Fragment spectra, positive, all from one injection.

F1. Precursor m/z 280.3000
(181.0773;89)
(169.0890;87)
(168.0796;109)
(153.0561;158)
(142.0720;135)
(127.0542;82)
(115.0513;129)
(96.0798;128) "C6H10N+"
(82.0657;1000) "C5H8N+"
(81.0709;93)
(79.9576;124)
(79.0528;107)
(77.0391;88)
(70.0646;110) "C4H8N+"
(69.0566;101)
(68.0493;315) "C4H6N+"
(67.0549;38)
(57.0706;547) "C4H9+"
(56.0497;622) "C3H6N+"
(55.0548;444) "C4H7+"
(54.0336;593) "C3H4N+"
Best ion formula, uncertain: C19H38N+. tR 220 s.
Chance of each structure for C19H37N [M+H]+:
  2-hexenyl-5-nonyl-pyrrolidine, CCCCC=CC1CCC(CCCCCCCCC)N1: 12%
  2-hex-5-enyl-5-nonylpyrrolidine, C=CCCCCC1CCC(CCCCCCCCC)N1: 6%
  something else: 82%

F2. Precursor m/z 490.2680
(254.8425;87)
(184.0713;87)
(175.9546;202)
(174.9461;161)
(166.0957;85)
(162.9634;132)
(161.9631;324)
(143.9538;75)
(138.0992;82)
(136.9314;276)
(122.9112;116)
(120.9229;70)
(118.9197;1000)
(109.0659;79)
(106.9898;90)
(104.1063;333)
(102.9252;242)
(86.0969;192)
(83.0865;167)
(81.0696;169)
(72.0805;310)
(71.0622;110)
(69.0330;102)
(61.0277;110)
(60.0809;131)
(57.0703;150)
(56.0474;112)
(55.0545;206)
Small ions: 104.1063 C5H14NO+, 86.0969 C5H12N+, 81.0696 C6H9+, 72.0805 C4H10N+, 61.0277 C2H5O2+, 60.0809 C3H10N+, 57.0703 C4H9+, 55.0545 C4H7+. Possible markers: 104.1063 (choline). tR 222 s.

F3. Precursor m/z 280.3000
(280.2997;1000) "precursor"
(243.0951;65)
(208.1237;21)
(199.1087;33)
(177.1278;35)
(163.1503;15)
(162.1368;22)
(151.1476;37) "C11H19+"
(137.1304;38)
(112.1097;30)
(111.1175;45) "C8H15+"
(103.9426;40)
(98.0977;68)
(97.0867;15)
(89.0593;160)
(85.0832;41)
(84.0799;225) "C5H10N+"
(83.0859;77) "C6H11+"
(81.0691;88) "C6H9+"
(71.0849;39) "C5H11+"
(70.0655;32) "C4H8N+"
(69.0705;260) "C5H9+"
(69.0566;80)
(67.0540;101) "C5H7+"
(58.0648;70) "C3H8N+"
(57.0700;242) "C4H9+"
(56.0495;89) "C3H6N+"
(55.0539;188) "C4H7+"
Ion C19H38N+, likely [M+H]+ of C19H37N; structure open. tR 223 s.
Chance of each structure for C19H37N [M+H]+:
  2-hex-5-enyl-5-nonylpyrrolidine, C=CCCCCC1CCC(CCCCCCCCC)N1: 14%
  2-methyl-6-[(4Z)-tridec-4-en-1-yl]piperidine, CCCCCCCCC=CCCCC1CCCC(C)N1: 10%
  3-nonyl-5-propyl-2,3,5,6,7,8-hexahydro-1H-pyrrolizine, CCCCCCCCCC1CCC2CCC(CCC)N12: 7%
  2-ethyl-5-tridec-12-enylpyrrolidine, C=CCCCCCCCCCCCC1CCC(CC)N1: 4%
  something else: 65%

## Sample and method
Organism or sample type: Tunicata
Instrument: 6545 Q-TOF LC/MS
Preparation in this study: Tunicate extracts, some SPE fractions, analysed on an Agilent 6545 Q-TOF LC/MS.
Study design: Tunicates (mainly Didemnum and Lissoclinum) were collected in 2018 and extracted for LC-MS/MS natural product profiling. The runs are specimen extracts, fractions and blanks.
Method: Agilent 6545 Q-TOF LC/MS
Material: tunicate
Data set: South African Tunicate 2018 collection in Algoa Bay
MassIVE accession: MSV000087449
